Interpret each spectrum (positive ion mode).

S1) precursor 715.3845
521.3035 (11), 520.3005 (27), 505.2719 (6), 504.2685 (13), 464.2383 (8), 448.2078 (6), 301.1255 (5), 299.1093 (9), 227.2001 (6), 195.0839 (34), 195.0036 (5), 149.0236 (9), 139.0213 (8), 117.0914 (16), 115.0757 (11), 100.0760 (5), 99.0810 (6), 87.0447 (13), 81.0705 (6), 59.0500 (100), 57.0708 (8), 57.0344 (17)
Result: Small ions: 117.0914 C6H13O2+, 115.0757 C6H11O2+, 100.0760 C5H10NO+, 99.0810 C6H11O+, 87.0447 C4H7O2+, 81.0705 C6H9+, 59.0500 C3H7O+. Formula: undetermined. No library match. Elutes at 48.9 min.

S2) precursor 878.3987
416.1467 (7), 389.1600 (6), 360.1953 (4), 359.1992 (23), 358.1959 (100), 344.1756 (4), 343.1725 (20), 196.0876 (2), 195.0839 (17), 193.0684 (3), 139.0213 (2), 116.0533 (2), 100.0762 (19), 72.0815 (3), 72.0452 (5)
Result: Small ions: 100.0762 C5H10NO+, 72.0452 C3H6NO+. Formula: undetermined. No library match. Elutes at 48.9 min.

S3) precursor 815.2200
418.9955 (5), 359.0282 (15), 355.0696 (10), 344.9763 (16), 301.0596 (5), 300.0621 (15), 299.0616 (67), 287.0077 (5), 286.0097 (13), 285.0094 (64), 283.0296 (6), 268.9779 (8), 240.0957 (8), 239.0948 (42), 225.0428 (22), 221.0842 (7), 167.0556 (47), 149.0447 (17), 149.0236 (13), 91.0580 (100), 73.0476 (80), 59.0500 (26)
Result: Likely siloxane background ion. Confidence 0.95. Elutes at 48.9 min.

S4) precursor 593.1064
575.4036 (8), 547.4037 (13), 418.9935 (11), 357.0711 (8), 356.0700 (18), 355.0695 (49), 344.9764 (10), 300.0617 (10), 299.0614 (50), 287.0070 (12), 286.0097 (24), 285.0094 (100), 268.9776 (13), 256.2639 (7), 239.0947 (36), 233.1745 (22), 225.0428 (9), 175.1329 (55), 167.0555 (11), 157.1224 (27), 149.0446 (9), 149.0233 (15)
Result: Likely siloxane background ion. Confidence 0.95. Elutes at 49.0 min.

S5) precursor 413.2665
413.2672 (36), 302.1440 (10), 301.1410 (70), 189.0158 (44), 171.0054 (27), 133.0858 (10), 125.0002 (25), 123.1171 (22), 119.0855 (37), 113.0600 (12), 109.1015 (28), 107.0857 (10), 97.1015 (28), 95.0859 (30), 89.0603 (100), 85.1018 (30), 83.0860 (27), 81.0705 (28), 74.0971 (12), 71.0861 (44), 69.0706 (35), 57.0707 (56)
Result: Small ions: 123.1171 C9H15+, 119.0855 C9H11+, 113.0600 C6H9O2+, 109.1015 C8H13+, 107.0857 C8H11+, 97.1015 C7H13+, 95.0859 C7H11+, 89.0603 C4H9O2+, 85.1018 C6H13+, 83.0860 C6H11+, 81.0705 C6H9+, 74.0971 C4H12N+, 71.0861 C5H11+, 69.0706 C5H9+. Often a marker: 89.0603 (polyethylene glycol unit); isomers are possible. Formula: undetermined. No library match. Elutes at 49.0 min.

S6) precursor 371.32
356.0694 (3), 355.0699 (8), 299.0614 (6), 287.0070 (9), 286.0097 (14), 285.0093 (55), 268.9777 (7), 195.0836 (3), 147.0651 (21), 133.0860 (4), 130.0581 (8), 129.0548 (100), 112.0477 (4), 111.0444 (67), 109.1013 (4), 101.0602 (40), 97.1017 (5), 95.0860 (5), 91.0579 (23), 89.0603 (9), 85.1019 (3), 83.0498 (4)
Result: Small ions: 129.0548 C6H9O3+, 111.0444 C6H7O2+, 101.0602 C5H9O2+, 89.0603 C4H9O2+. Formula: undetermined. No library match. Elutes at 49.0 min.

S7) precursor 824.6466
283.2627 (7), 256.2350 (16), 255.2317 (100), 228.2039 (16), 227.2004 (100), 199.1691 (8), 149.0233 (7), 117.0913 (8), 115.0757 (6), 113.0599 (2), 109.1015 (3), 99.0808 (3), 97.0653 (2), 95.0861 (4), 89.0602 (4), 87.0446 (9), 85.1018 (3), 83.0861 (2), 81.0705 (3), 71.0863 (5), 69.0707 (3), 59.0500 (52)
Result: Small ions: 117.0913 C6H13O2+, 115.0757 C6H11O2+, 87.0446 C4H7O2+, 71.0863 C5H11+, 59.0500 C3H7O+. Formula: undetermined. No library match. Elutes at 49.0 min.

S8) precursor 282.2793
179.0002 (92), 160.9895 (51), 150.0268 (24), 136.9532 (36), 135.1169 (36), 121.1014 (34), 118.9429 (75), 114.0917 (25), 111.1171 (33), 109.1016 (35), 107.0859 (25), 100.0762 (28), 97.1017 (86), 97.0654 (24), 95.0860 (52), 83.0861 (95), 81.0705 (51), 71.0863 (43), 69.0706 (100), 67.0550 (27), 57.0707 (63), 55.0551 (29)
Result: Small ions: 114.0917 C6H12NO+, 111.1171 C8H15+, 109.1016 C8H13+, 100.0762 C5H10NO+, 97.1017 C7H13+, 97.0654 C6H9O+, 95.0860 C7H11+, 83.0861 C6H11+, 81.0705 C6H9+, 71.0863 C5H11+, 69.0706 C5H9+, 67.0550 C5H7+, 57.0707 C4H9+. Formula: undetermined. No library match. Elutes at 49.0 min.

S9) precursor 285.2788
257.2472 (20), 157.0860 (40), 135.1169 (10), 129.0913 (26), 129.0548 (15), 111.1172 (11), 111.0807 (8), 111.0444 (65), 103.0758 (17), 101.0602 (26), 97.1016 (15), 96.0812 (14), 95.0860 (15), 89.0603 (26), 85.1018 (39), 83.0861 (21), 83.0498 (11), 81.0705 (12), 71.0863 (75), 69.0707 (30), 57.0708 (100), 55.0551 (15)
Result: Small ions: 129.0913 C7H13O2+, 111.1172 C8H15+, 103.0758 C5H11O2+, 101.0602 C5H9O2+, 97.1016 C7H13+, 89.0603 C4H9O2+, 85.1018 C6H13+, 83.0861 C6H11+, 83.0498 C5H7O+, 81.0705 C6H9+, 71.0863 C5H11+, 69.0707 C5H9+. Often a marker: 89.0603 (polyethylene glycol unit); isomers are possible. Formula: undetermined. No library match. Elutes at 49.0 min.

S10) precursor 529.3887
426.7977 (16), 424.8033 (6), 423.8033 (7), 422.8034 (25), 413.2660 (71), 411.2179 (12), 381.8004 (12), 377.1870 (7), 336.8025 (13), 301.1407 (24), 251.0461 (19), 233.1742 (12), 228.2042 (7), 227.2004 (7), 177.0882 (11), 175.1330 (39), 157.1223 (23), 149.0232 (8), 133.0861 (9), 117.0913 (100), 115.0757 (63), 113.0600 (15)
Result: Small ions: 117.0913 C6H13O2+, 115.0757 C6H11O2+, 113.0600 C6H9O2+. Formula: undetermined. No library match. Elutes at 49.0 min.

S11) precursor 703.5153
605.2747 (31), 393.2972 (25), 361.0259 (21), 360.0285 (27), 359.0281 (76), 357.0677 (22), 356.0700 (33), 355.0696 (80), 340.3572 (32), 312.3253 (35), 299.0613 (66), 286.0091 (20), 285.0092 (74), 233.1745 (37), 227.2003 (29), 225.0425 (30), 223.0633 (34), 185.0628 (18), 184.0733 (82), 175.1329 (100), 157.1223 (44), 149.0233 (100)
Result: Likely siloxane background ion. Confidence 0.95. Elutes at 49.1 min.

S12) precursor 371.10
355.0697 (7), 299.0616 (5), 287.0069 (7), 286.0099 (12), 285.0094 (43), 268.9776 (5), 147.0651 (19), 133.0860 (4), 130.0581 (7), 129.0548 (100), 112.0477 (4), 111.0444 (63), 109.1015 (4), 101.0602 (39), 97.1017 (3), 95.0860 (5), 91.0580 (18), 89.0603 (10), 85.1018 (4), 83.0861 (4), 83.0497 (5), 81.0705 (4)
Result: Small ions: 129.0548 C6H9O3+, 111.0444 C6H7O2+, 101.0602 C5H9O2+, 95.0860 C7H11+, 89.0603 C4H9O2+. Formula: undetermined. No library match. Elutes at 49.1 min.

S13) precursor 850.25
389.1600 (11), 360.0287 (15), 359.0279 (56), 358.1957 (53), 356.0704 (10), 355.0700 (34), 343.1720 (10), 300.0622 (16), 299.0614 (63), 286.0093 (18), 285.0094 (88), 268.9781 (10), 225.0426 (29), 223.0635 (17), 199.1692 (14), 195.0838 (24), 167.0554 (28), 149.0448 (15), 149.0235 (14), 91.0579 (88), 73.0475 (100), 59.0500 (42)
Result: Likely siloxane background ion. Confidence 0.95. Elutes at 49.1 min.

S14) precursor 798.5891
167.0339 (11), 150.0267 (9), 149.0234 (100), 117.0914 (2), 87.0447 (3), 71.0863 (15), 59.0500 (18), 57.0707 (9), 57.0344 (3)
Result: Small ions: 71.0863 C5H11+, 59.0500 C3H7O+, 57.0707 C4H9+. Formula: undetermined. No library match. Elutes at 49.1 min.

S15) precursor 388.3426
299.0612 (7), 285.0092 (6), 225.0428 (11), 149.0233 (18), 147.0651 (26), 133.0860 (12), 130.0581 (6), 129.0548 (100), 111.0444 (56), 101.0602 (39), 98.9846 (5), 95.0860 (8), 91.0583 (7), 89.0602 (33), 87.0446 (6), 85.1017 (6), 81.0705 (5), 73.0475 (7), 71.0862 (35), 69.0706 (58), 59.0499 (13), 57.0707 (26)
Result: Small ions: 129.0548 C6H9O3+, 111.0444 C6H7O2+, 101.0602 C5H9O2+, 95.0860 C7H11+, 89.0602 C4H9O2+, 87.0446 C4H7O2+, 85.1017 C6H13+, 81.0705 C6H9+, 71.0862 C5H11+, 69.0706 C5H9+, 59.0499 C3H7O+, 57.0707 C4H9+. Often a marker: 89.0602 (polyethylene glycol unit); isomers are possible. Formula: undetermined. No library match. Elutes at 49.1 min.

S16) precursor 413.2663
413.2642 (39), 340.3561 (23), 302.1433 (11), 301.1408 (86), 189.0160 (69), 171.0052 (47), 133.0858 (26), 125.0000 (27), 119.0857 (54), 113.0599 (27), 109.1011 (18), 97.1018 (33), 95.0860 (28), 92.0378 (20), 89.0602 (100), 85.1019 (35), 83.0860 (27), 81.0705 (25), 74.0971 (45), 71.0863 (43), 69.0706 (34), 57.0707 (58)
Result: Small ions: 119.0857 C9H11+, 113.0599 C6H9O2+, 109.1011 C8H13+, 97.1018 C7H13+, 95.0860 C7H11+, 89.0602 C4H9O2+, 85.1019 C6H13+, 83.0860 C6H11+, 81.0705 C6H9+, 74.0971 C4H12N+, 71.0863 C5H11+, 69.0706 C5H9+, 57.0707 C4H9+. Often a marker: 89.0602 (polyethylene glycol unit); isomers are possible. Formula: undetermined. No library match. Elutes at 49.2 min.

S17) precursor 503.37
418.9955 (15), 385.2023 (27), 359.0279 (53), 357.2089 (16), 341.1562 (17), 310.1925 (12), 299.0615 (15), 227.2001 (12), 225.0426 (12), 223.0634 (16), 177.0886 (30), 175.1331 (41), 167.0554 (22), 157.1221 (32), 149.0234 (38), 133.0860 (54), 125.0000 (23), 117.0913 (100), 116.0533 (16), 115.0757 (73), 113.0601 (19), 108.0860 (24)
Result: Small ions: 117.0913 C6H13O2+, 115.0757 C6H11O2+, 113.0601 C6H9O2+. Formula: undetermined. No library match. Elutes at 49.2 min.

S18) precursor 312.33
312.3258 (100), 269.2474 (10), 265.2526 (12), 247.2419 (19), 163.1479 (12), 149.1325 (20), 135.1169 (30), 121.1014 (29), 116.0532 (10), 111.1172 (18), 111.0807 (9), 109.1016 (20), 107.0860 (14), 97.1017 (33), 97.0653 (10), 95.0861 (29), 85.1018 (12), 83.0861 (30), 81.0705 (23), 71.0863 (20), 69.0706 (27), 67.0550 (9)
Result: Small ions: 111.1172 C8H15+, 111.0807 C7H11O+, 109.1016 C8H13+, 107.0860 C8H11+, 97.1017 C7H13+, 97.0653 C6H9O+, 95.0861 C7H11+, 85.1018 C6H13+, 83.0861 C6H11+, 81.0705 C6H9+, 71.0863 C5H11+, 69.0706 C5H9+, 67.0550 C5H7+. Formula: undetermined. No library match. Elutes at 49.2 min.

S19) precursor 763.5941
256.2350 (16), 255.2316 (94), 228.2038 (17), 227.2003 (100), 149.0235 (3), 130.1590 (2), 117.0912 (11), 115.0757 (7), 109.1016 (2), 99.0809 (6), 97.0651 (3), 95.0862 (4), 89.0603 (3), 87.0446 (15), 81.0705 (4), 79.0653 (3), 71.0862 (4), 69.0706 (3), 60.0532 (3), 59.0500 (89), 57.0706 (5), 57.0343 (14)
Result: Small ions: 117.0912 C6H13O2+, 115.0757 C6H11O2+, 99.0809 C6H11O+, 87.0446 C4H7O2+, 59.0500 C3H7O+, 57.0343 C3H5O+. Formula: undetermined. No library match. Elutes at 49.2 min.

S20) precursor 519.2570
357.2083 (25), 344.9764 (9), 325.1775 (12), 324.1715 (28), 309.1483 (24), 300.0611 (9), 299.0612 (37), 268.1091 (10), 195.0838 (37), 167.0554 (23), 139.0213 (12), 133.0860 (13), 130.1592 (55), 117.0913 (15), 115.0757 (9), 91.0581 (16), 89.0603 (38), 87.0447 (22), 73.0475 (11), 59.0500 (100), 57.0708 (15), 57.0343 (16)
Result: Small ions: 130.1592 C8H20N+, 117.0913 C6H13O2+, 115.0757 C6H11O2+, 89.0603 C4H9O2+, 87.0447 C4H7O2+, 59.0500 C3H7O+, 57.0343 C3H5O+. Often a marker: 89.0603 (polyethylene glycol unit); isomers are possible. Formula: undetermined. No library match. Elutes at 49.2 min.

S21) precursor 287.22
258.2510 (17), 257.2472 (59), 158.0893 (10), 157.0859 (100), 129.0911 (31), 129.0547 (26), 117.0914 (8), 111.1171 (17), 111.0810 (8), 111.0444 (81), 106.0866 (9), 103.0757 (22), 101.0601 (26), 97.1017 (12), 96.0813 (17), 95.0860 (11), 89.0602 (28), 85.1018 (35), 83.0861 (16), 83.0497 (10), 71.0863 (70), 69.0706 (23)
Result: Small ions: 129.0911 C7H13O2+, 111.1171 C8H15+, 96.0813 C6H10N+, 85.1018 C6H13+, 83.0861 C6H11+, 83.0497 C5H7O+, 71.0863 C5H11+, 69.0706 C5H9+. Formula: undetermined. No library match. Elutes at 49.2 min.

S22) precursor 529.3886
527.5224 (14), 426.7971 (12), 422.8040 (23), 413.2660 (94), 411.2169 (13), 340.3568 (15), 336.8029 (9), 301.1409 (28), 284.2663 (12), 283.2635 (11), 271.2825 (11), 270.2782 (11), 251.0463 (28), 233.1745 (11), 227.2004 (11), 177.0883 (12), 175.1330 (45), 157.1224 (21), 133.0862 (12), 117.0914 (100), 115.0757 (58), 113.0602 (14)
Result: Small ions: 117.0914 C6H13O2+, 115.0757 C6H11O2+, 113.0602 C6H9O2+. Formula: undetermined. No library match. Elutes at 49.2 min.

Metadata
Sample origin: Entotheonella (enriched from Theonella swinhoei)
Mass spectrometer: Q Exactive
Project: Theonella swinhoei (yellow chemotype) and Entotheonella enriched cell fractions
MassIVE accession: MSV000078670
